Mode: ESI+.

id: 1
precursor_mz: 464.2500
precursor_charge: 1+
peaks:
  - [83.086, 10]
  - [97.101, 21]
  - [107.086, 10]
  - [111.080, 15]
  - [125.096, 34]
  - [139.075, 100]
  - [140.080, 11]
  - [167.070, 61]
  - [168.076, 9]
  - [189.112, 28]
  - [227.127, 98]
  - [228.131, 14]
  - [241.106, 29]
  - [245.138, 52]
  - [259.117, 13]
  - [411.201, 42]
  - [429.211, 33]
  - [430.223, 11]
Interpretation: Tentative composition C21H38NO10+. Another ion of the same compound would help confirm this. Retention time: 202 s.
Fragment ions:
- 83.086 C6H11+
- 97.101 C7H13+
- 107.086 C8H11+
- 111.080 C7H11O+
- 125.096 C8H13O+
- 139.075 C8H11O2+
- 167.070 C9H11O3+
- 189.112 C9H17O4+
- 227.127 C12H19O4+
- 241.106 C12H17O5+
- 245.138 C12H21O5+
- 259.117 C12H19O6+
- 411.201 C21H31O8+ (2 H2O + NH3 lost)
- 429.211 C21H33O9+ (H2O + NH3 lost)

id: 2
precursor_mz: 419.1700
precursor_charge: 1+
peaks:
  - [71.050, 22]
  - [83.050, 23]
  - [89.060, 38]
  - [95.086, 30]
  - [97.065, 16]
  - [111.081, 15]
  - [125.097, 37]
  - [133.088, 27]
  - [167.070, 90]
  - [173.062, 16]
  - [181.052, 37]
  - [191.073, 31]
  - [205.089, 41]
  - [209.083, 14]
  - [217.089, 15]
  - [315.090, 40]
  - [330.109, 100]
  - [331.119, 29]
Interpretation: Tentatively syringaresinol, COc1cc(C2OCC3C(c4cc(OC)c(O)c(OC)c4)OCC23)cc(OC)c1O (C22H26O8, [M+H]+). Class: Furanoid lignans. Retention time: 194 s.
Fragment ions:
- 71.050 C4H7O+
- 83.050 C5H7O+
- 89.060 C4H9O2+
- 95.086 C7H11+
- 97.065 C6H9O+
- 111.081 C7H11O+
- 125.097 C8H13O+
- 167.070 C9H11O3+
- 209.083 C11H13O4+
- 331.119 C18H19O6+ (C4H8O2 lost)
Possible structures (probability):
- syringaresinol, COc1cc(C2OCC3C(c4cc(OC)c(O)c(OC)c4)OCC23)cc(OC)c1O as [M+H]+, p=0.58
- COc1cc(C2OC(c3cc(OC)c(O)c(OC)c3)C(CO)C2CO)cc(OC)c1O as [M+H-H2O]+, p=0.03
- none of these, p=0.39

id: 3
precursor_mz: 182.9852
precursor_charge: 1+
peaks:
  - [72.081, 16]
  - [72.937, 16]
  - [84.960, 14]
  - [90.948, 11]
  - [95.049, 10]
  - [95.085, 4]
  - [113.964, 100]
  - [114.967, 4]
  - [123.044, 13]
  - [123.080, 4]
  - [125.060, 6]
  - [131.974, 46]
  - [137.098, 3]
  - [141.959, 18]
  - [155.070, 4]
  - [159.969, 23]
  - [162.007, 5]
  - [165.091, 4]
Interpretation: Reads as inorganic or metal-containing ion. Retention time: 193 s.

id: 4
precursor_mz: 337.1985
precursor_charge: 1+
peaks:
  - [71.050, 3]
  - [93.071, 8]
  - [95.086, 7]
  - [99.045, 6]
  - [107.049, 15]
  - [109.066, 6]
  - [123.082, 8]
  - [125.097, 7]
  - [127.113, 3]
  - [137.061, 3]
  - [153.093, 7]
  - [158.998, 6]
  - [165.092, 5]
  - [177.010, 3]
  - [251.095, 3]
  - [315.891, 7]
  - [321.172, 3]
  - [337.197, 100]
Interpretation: Low-mass fragments fit 127.113 C8H15O+, 125.097 C8H13O+, 123.082 C8H11O+, 109.066 C7H9O+, 99.045 C5H7O2+, 95.086 C7H11+, 93.071 C7H9+. Formula candidates: C19H29O5+ (75% of fragment height). Retention time: 197 s.

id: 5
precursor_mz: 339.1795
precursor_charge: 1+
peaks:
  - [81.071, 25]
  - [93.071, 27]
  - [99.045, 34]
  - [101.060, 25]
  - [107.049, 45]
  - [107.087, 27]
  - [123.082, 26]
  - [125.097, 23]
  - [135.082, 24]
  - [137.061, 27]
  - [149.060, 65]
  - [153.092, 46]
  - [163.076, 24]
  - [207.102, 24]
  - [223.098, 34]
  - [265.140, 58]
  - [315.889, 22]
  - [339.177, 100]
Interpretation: C18H27O6+; most likely C18H26O6 as [M+H]+. No structure assigned. A better scan would help confirm this. Retention time: 193 s.
Fragment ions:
- 81.071 C6H9+
- 93.071 C7H9+
- 99.045 C5H7O2+
- 101.060 C5H9O2+
- 107.049 C7H7O+
- 107.087 C8H11+
- 123.082 C8H11O+
- 125.097 C8H13O+
- 149.060 C9H9O2+ (C9H18O4 lost)
- 153.092 C9H13O2+ (C9H14O4 lost)
- 163.076 C10H11O2+ (C8H16O4 lost)
- 207.102 C12H15O3+ (C6H12O3 lost)
- 223.098 C12H15O4+ (C6H12O2 lost)
- 339.177 C18H27O6+ (precursor)

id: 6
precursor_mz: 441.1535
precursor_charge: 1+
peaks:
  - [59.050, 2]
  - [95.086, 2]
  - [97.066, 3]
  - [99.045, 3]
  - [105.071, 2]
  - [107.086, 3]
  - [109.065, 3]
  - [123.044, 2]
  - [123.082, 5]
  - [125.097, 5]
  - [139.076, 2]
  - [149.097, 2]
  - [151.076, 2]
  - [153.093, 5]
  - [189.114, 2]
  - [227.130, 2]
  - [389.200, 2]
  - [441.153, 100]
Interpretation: Tentative composition C22H26NaO8+. Another ion of the same compound would help confirm this. Retention time: 200 s.
Fragment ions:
- 59.050 C3H7O+
- 95.086 C7H11+
- 97.066 C6H9O+
- 99.045 C5H7O2+
- 105.071 C8H9+
- 107.086 C8H11+
- 109.065 C7H9O+
- 123.044 C7H7O2+
- 123.082 C8H11O+
- 125.097 C8H13O+
- 139.076 C8H11O2+
- 149.097 C10H13O+
- 151.076 C9H11O2+
- 441.153 C22H26NaO8+ (precursor)

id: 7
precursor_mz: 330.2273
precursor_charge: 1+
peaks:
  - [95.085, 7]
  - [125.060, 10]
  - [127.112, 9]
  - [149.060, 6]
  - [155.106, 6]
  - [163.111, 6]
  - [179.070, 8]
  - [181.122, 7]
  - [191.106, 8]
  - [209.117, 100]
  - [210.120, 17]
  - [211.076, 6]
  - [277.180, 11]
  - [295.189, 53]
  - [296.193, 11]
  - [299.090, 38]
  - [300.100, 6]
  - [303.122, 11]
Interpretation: C17H32NO5+; most likely C17H28O5 as [M+NH4]+. No structure assigned. Much of the strong signal is not assigned to this ion. Retention time: 202 s.

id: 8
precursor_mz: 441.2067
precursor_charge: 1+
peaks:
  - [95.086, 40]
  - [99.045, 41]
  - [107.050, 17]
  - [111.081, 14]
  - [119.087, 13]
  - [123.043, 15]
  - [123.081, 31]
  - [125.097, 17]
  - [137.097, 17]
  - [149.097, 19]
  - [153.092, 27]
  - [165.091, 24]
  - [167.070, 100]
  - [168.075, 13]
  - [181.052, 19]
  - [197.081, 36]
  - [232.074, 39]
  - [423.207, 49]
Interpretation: Low-mass fragments fit 137.097 C9H13O+, 125.097 C8H13O+, 119.087 C9H11+, 107.050 C7H7O+, 99.045 C5H7O2+, 95.086 C7H11+. Retention time: 192 s.

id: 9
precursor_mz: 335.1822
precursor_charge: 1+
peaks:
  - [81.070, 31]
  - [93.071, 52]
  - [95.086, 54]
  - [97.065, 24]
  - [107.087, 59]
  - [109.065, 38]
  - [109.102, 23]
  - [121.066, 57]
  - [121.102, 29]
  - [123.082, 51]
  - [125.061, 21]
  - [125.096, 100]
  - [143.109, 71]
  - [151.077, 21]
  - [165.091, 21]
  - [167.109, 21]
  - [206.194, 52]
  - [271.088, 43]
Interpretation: Low-mass fragments fit 125.061 C7H9O2+, 121.102 C9H13+, 109.102 C8H13+, 107.087 C8H11+, 95.086 C7H11+, 93.071 C7H9+, 81.070 C6H9+. Retention time: 198 s.

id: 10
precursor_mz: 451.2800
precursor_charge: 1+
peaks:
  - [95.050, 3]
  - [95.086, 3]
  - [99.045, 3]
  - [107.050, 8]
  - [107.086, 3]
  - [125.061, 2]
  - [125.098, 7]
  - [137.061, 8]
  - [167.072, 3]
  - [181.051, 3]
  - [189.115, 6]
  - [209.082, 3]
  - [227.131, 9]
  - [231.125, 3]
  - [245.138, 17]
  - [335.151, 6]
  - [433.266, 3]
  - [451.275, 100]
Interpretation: Low-mass fragments fit 125.061 C7H9O2+, 107.086 C8H11+, 107.050 C7H7O+, 99.045 C5H7O2+, 95.086 C7H11+. Retention time: 190 s.

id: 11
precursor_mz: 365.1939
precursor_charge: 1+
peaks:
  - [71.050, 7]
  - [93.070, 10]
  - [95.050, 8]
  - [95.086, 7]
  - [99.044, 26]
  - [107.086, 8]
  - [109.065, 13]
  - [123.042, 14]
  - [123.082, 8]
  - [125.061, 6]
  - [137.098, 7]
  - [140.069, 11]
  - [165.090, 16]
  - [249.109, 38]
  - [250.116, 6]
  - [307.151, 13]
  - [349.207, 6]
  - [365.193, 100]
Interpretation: Tentative composition C18H30NaO6+. Retention time: 193 s.
Fragment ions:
- 71.050 C4H7O+
- 93.070 C7H9+
- 95.050 C6H7O+
- 95.086 C7H11+
- 99.044 C5H7O2+
- 107.086 C8H11+
- 109.065 C7H9O+
- 123.042 C5H8NaO2+
- 123.082 C8H11O+
- 165.090 C10H13O2+
- 249.109 C12H18NaO4+ (C6H12O2 lost)
- 365.193 C18H30NaO6+ (precursor)

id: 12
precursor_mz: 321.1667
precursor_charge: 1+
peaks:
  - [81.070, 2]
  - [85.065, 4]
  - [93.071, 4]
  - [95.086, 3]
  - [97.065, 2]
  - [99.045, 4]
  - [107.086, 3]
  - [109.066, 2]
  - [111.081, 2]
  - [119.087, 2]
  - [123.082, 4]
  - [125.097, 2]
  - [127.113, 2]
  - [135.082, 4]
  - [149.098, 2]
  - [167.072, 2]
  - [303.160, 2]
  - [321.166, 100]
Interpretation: C16H26NaO5+; most likely C16H26O5 as [M+Na]+. No structure assigned. A better scan would help confirm this. Retention time: 201 s.
Fragment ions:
- 81.070 C6H9+
- 85.065 C5H9O+
- 93.071 C7H9+
- 95.086 C7H11+
- 97.065 C6H9O+
- 99.045 C5H7O2+
- 107.086 C8H11+
- 109.066 C7H9O+
- 111.081 C7H11O+
- 119.087 C9H11+
- 125.097 C8H13O+ (C8H13NaO4 lost)
- 321.166 C16H26NaO5+ (precursor)

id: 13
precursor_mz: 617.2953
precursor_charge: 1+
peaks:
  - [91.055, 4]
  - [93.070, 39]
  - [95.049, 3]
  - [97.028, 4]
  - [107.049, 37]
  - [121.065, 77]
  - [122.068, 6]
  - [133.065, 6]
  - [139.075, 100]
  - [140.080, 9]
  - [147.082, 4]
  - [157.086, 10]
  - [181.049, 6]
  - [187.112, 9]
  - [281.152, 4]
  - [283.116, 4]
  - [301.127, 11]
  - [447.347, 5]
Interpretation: Tentative composition C33H45O11+. Retention time: 198 s.
Fragment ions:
- 91.055 C7H7+
- 93.070 C7H9+
- 107.049 C7H7O+
- 121.065 C8H9O+
- 133.065 C9H9O+
- 139.075 C8H11O2+
- 157.086 C8H13O3+
- 181.049 C9H9O4+
- 187.112 C13H15O+
- 283.116 C14H19O6+
- 301.127 C14H21O7+

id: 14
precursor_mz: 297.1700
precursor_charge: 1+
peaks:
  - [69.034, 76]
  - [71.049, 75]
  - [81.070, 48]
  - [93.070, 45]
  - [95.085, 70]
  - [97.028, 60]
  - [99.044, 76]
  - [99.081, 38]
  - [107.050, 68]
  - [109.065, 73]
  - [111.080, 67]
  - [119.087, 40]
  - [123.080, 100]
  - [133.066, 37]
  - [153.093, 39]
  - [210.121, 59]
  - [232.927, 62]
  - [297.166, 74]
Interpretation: Formula candidates: C16H25O5+ (77% of fragment height). The first would be C16H24O5 as [M+H]+. Assuming C16H25O5+: assigned ions: 123.080 C8H11O+, 111.080 C7H11O+, 109.065 C7H9O+, 107.050 C7H7O+, 99.081 C6H11O+, 99.044 C5H7O2+, 97.028 C5H5O2+, 95.085 C7H11+, 93.070 C7H9+, 81.070 C6H9+, 71.049 C4H7O+, 69.034 C4H5O+. Retention time: 199 s.

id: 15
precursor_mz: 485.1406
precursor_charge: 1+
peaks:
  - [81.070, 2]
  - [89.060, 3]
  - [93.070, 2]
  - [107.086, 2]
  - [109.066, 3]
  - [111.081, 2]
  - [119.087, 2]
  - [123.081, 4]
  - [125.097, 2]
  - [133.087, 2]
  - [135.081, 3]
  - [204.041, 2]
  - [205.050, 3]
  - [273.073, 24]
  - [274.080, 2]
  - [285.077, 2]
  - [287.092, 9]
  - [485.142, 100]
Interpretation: Low-mass fragments fit 119.087 C9H11+, 107.086 C8H11+, 93.070 C7H9+, 89.060 C4H9O2+, 81.070 C6H9+. Formula candidates: C17H29N2O12S+ (100% of fragment height). Retention time: 199 s.

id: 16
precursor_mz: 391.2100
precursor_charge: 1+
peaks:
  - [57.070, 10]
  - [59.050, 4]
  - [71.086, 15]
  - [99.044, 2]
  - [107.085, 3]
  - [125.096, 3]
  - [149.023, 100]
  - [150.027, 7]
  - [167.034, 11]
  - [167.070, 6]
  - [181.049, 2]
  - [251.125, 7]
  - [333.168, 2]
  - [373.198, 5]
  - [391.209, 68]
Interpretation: Tentative composition C20H32NaO6+. A better scan would help confirm this. Retention time: 193 s.
Fragment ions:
- 57.070 C4H9+
- 71.086 C5H11+
- 149.023 C8H5O3+
- 167.034 C8H7O4+
- 167.070 C9H11O3+
- 251.125 C12H20NaO4+ (C8H12O2 lost)
- 373.198 C20H30NaO5+ (H2O lost)
- 391.209 C20H32NaO6+ (precursor)

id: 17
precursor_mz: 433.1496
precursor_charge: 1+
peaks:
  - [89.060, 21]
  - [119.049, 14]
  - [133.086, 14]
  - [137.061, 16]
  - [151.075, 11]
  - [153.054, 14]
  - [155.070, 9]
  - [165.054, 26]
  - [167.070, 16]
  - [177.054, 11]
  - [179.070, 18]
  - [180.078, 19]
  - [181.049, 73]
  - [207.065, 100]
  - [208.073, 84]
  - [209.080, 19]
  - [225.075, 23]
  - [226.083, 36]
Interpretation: C22H25O9+; most likely C22H24O9 as [M+H]+. No structure assigned. Retention time: 195 s.
Fragment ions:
- 89.060 C4H9O2+
- 119.049 C8H7O+
- 133.086 C6H13O3+
- 151.075 C9H11O2+
- 153.054 C8H9O3+
- 155.070 C8H11O3+
- 165.054 C9H9O3+
- 167.070 C9H11O3+
- 177.054 C10H9O3+
- 179.070 C10H11O3+
- 181.049 C9H9O4+
- 207.065 C11H11O4+
- 209.080 C11H13O4+
- 225.075 C11H13O5+
Possible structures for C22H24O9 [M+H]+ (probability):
- COc1cc(C(C)=O)ccc1OC(CO)C(=O)c1cc(OC)c(OC(C)=O)c(OC)c1, p=0.12
- COc1cc(C(=O)C(CO)Oc2c(OC)cc(C=CC=O)cc2OC)cc(OC)c1O (in silico), p=0.11
- none of these, p=0.77

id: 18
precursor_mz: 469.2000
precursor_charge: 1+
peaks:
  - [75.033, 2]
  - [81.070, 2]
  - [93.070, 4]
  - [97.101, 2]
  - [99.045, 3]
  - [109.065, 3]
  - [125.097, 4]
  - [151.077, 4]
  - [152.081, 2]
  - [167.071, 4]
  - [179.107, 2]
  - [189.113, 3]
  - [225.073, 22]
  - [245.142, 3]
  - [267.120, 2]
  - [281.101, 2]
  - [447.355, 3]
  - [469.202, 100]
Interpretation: C21H34NaO10+; most likely C21H34O10 as [M+Na]+. No structure assigned. A better scan would help confirm this. Retention time: 201 s.
Fragment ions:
- 81.070 C6H9+
- 93.070 C7H9+
- 97.101 C7H13+
- 99.045 C5H7O2+
- 109.065 C7H9O+
- 125.097 C8H13O+
- 167.071 C9H11O3+
- 179.107 C11H15O2+
- 189.113 C9H17O4+
- 225.073 C9H14NaO5+
- 267.120 C12H20NaO5+
- 469.202 C21H34NaO10+ (precursor)

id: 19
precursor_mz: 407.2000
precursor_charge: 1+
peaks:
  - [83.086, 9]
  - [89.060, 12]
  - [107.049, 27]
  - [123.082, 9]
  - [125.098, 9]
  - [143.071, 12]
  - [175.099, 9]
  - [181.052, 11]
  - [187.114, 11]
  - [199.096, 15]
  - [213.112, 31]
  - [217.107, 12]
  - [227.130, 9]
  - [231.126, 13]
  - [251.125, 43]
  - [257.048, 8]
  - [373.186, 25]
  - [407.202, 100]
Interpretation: Tentative composition C20H32NaO7+. A better scan would help confirm this. Retention time: 190 s.
Fragment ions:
- 83.086 C6H11+
- 89.060 C4H9O2+
- 107.049 C7H7O+
- 123.082 C8H11O+
- 143.071 C7H11O3+
- 199.096 C10H15O4+
- 213.112 C11H17O4+ (C9H15NaO3 lost)
- 217.107 C10H17O5+ (C10H15NaO2 lost)
- 251.125 C12H20NaO4+ (C8H12O3 lost)
- 407.202 C20H32NaO7+ (precursor)

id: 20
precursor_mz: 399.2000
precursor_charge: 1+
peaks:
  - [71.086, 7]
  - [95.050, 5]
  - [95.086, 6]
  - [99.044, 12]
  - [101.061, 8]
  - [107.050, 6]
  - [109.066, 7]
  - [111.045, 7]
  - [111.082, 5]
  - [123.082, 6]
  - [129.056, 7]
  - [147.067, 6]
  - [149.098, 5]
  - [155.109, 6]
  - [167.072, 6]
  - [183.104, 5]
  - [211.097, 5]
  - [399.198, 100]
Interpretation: Tentative composition C18H32NaO8+. Retention time: 196 s.
Fragment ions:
- 71.086 C5H11+
- 95.050 C6H7O+
- 95.086 C7H11+
- 99.044 C5H7O2+
- 101.061 C5H9O2+
- 107.050 C7H7O+
- 109.066 C7H9O+
- 111.045 C6H7O2+
- 111.082 C7H11O+
- 211.097 C11H15O4+ (C7H17NaO4 lost)
- 399.198 C18H32NaO8+ (precursor)

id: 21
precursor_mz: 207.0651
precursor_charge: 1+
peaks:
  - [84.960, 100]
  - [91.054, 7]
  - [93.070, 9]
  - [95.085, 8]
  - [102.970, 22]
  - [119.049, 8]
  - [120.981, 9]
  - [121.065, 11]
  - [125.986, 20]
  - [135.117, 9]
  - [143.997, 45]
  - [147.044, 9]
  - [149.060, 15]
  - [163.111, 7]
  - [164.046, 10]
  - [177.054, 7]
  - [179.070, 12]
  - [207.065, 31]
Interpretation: Tentative composition C11H11O4+. Much of the strong signal is not assigned to this ion. Retention time: 194 s.

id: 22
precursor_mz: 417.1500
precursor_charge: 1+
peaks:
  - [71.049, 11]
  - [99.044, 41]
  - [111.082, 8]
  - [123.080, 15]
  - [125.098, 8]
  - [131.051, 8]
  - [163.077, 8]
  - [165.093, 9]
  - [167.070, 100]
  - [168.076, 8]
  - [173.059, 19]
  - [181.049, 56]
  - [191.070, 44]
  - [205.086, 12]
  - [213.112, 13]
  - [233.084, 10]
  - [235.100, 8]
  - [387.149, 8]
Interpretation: Tentative composition C22H25O8+. A better scan would help confirm this. Retention time: 202 s.
Fragment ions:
- 71.049 C4H7O+
- 99.044 C5H7O2+
- 111.082 C7H11O+
- 123.080 C8H11O+
- 131.051 C9H7O+
- 167.070 C9H11O3+
- 173.059 C11H9O2+
- 181.049 C9H9O4+
- 191.070 C11H11O3+
- 205.086 C12H13O3+
- 213.112 C11H17O4+

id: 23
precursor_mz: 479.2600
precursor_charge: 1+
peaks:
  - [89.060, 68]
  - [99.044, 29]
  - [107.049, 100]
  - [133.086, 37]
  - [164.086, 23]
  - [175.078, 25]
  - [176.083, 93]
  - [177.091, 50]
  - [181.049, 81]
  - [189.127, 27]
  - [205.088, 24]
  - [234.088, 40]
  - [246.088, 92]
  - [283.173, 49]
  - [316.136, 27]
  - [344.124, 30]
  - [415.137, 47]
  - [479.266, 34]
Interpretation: C26H39O8+; most likely C26H38O8 as [M+H]+. No structure assigned. A better scan would help confirm this. Retention time: 201 s.
Fragment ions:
- 89.060 C4H9O2+
- 99.044 C5H7O2+
- 107.049 C7H7O+
- 133.086 C6H13O3+
- 177.091 C11H13O2+
- 181.049 C9H9O4+
- 189.127 C13H17O+
- 283.173 C12H27O7+ (C14H12O lost)
- 479.266 C26H39O8+ (precursor)

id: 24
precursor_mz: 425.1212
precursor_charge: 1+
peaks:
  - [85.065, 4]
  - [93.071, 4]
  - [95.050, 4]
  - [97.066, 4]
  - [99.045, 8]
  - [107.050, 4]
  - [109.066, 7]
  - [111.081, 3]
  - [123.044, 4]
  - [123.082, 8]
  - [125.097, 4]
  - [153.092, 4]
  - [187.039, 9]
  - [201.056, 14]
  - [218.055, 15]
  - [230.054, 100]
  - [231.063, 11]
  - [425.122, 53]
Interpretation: Low-mass fragments fit 109.066 C7H9O+, 99.045 C5H7O2+. Retention time: 196 s.

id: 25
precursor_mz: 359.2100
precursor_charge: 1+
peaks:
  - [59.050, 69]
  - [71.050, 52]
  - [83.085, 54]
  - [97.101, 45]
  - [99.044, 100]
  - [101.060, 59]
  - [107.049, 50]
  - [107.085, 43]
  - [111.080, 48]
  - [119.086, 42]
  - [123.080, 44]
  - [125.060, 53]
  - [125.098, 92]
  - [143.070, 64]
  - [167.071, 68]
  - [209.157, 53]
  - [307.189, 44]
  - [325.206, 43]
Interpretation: Low-mass fragments fit 119.086 C9H11+, 107.085 C8H11+, 97.101 C7H13+, 83.085 C6H11+, 71.050 C4H7O+, 59.050 C3H7O+. Retention time: 194 s.

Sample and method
Source: Homo sapiens
Acquired on: Q Exactive
Preparation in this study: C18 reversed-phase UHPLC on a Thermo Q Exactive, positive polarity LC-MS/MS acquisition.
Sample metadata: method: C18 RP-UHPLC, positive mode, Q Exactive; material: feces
Study: ONR HumanStudy
